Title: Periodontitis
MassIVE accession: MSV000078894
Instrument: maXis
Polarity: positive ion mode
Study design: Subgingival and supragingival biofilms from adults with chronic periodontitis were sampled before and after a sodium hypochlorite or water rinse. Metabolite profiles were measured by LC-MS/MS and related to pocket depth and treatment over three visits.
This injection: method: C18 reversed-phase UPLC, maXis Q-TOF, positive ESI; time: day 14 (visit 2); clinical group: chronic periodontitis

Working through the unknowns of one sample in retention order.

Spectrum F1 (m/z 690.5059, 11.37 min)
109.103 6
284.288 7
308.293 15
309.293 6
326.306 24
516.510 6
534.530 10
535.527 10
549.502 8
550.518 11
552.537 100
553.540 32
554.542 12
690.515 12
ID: Best ion formula, uncertain: C37H73NO8P+.
Peak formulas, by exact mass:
- 690.515: C37H73NO8P+ (precursor)
- 552.537: C35H70NO3+ (C2H3O5P lost)
- 549.502: C32H70O4P+ (C5H3NO4 lost)
- 516.510: C35H66NO+ (C2H7O7P lost)
- 326.306: C20H40NO2+
- 308.293: C20H38NO+
- 109.103: C8H13+

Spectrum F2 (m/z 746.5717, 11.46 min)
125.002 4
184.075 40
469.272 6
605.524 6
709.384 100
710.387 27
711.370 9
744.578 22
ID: Best ion formula, uncertain: C41H81NO8P+. Some main peaks are unassigned, so the spectrum may be mixed.

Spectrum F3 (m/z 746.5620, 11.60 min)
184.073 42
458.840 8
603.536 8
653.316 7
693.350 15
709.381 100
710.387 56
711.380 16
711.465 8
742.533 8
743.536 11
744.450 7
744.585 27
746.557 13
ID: Best ion formula, uncertain: C41H81NO8P+. Some main peaks are unassigned, so the spectrum may be mixed.
